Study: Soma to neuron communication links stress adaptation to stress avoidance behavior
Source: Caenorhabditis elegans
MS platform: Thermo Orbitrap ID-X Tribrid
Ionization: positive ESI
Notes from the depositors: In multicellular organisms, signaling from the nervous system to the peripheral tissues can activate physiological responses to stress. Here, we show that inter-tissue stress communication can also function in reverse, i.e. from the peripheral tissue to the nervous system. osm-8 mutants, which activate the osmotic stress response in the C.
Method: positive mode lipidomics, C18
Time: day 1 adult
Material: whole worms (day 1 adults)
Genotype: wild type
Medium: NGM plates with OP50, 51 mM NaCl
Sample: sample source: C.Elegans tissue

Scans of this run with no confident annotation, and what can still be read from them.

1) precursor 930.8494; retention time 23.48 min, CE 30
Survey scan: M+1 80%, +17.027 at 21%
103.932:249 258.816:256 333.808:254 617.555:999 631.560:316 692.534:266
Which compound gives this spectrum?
Tentative composition C59H112NO6+.

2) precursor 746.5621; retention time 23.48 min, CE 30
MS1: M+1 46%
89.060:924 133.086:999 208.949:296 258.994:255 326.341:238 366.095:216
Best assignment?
Tentative composition C37H80NO13+.

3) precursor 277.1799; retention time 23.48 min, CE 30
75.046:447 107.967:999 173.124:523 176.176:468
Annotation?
Tentative composition C17H25O3+. Another ion of the same compound would help confirm this. Much of the strong signal is not assigned to this ion. The spectrum may be mixed.

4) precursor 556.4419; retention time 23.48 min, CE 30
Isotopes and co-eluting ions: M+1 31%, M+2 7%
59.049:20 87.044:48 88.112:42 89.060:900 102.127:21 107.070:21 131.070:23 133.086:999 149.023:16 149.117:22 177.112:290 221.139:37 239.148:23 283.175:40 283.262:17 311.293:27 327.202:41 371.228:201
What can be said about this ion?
[M+NH4]+ of C28H58O9; a weak lead is Octaethylene glycol monododecyl ether, CCCCCCCCCCCCOCCOCCOCCOCCOCCOCCOCCOCCO or something close to it. Likely class: Organooxygen compounds.
Ranked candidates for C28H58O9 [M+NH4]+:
Octaethylene glycol monododecyl ether, CCCCCCCCCCCCOCCOCCOCCOCCOCCOCCOCCOCCO (0.70)
something else (0.30)

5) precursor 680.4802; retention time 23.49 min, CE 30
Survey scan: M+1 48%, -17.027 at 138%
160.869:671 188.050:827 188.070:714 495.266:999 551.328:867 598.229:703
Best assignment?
Tentative composition C42H67NO4P+. A better scan would help confirm this.

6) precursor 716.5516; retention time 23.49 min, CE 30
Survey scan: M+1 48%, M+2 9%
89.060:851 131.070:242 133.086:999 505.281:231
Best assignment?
Likely formula C36H74O12 ([M+NH4]+, ion C36H78NO12+).

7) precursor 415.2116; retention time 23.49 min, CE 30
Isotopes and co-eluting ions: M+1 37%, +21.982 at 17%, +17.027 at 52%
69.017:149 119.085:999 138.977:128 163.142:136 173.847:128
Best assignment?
Composition C24H31O6+; not identified further. A better scan would help confirm this.
Ranked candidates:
Schizandrin, COc1cc2c(c(OC)c1OC)-c1c(cc(OC)c(OC)c1OC)CC(C)(O)C(C)C2 as [M+H-H2O]+ (0.30)
Dimethyldibenzylidene sorbitol, Cc1ccc(C2OC3COC(c4ccc(C)c(C)c4)OC3C(C(O)CO)O2)cc1C as [M+H]+ (0.04)
something else (0.66)

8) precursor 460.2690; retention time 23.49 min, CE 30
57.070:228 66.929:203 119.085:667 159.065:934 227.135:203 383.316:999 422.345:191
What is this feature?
By mass alone: 119.085 C9H11+, 57.070 C4H9+. The spectrum may be mixed.
